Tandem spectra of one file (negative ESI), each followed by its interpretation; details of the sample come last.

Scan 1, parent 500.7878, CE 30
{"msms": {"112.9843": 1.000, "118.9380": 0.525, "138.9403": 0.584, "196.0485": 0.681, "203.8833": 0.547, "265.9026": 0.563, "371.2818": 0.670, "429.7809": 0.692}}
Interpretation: Reads as inorganic or metal-containing ion. The spectrum may be mixed. RT 1349 s.

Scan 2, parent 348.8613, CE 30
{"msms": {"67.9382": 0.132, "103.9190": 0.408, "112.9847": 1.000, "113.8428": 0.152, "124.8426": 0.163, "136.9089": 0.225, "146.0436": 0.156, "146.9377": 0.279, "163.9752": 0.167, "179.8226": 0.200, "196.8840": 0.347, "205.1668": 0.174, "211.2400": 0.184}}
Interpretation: Reads as inorganic or metal-containing ion. RT 1351 s.

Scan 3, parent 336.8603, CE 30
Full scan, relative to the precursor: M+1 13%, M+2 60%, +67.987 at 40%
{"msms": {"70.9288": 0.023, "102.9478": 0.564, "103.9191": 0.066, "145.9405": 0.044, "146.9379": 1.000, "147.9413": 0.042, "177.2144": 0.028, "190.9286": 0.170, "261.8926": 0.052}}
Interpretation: Reads as inorganic or metal-containing ion. RT 1353 s.

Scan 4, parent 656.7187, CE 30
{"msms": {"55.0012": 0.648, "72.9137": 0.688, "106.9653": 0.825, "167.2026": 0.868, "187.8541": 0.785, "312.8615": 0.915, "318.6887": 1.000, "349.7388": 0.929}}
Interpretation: Reads as inorganic or metal-containing ion. RT 1353 s.

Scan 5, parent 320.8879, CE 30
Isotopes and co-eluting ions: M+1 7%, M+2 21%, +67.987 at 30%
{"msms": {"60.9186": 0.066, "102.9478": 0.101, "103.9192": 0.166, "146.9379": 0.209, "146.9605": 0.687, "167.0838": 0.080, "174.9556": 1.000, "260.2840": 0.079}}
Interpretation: Reads as inorganic or metal-containing ion. RT 1369 s.

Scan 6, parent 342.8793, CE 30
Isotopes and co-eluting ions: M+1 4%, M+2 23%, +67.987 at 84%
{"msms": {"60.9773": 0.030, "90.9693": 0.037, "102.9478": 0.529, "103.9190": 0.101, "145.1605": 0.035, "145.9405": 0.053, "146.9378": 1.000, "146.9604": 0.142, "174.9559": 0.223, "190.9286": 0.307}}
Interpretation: Reads as inorganic or metal-containing ion. RT 1385 s.

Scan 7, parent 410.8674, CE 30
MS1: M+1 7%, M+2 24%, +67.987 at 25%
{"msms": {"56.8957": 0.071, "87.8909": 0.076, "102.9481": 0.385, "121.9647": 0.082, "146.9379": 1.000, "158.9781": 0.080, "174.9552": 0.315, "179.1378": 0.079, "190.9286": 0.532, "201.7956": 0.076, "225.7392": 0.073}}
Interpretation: Reads as inorganic or metal-containing ion. RT 1386 s.

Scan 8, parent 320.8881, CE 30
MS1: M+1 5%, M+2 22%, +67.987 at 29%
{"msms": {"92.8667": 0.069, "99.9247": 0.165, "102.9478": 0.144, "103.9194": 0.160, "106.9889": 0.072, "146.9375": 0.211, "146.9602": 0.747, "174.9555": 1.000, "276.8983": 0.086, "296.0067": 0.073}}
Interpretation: Reads as inorganic or metal-containing ion. RT 1406 s.

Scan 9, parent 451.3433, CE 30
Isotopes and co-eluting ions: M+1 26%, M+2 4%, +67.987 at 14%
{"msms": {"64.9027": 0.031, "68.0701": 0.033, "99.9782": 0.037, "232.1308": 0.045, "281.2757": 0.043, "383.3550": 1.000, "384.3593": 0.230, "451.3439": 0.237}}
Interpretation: Tentative composition C27H47O5-. RT 1450 s.

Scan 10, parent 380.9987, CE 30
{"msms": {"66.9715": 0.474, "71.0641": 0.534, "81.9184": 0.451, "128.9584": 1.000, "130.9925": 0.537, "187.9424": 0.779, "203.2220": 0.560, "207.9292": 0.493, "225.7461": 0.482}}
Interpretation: Reads as inorganic or metal-containing ion. RT 1486 s.

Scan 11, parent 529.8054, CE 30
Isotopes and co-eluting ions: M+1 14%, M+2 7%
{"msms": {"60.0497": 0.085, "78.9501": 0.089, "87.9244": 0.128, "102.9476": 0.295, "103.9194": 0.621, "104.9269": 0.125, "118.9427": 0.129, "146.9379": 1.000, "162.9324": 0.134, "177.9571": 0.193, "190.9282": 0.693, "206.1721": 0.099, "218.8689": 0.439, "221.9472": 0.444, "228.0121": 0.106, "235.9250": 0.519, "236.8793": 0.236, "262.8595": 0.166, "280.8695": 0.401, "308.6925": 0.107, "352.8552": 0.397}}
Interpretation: Reads as inorganic or metal-containing ion. RT 1506 s.

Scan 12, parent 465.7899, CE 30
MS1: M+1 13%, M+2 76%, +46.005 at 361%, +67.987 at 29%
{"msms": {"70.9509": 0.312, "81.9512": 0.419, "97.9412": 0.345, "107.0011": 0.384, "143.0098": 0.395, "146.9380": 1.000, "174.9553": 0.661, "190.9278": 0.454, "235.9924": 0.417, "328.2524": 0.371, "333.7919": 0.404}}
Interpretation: Reads as inorganic or metal-containing ion. RT 1506 s.

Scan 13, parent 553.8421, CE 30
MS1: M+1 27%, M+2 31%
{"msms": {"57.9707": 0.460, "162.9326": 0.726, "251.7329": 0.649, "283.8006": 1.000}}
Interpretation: Reads as inorganic or metal-containing ion. RT 1506 s.

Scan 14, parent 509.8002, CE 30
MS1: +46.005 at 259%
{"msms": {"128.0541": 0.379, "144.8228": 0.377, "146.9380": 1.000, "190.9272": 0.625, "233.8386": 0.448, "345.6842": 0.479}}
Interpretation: Reads as inorganic or metal-containing ion. RT 1507 s.

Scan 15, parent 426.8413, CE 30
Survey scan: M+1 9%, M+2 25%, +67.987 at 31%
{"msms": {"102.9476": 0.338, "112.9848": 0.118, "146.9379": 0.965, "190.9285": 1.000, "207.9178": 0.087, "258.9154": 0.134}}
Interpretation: Reads as inorganic or metal-containing ion. RT 1508 s.

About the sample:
Study organism: Reticulitermes speratus
Mass spectrometer: Q Exactive
Sample: isolate: QF_MT548; organism: Reticulitermes speratus; tissue: Queen food
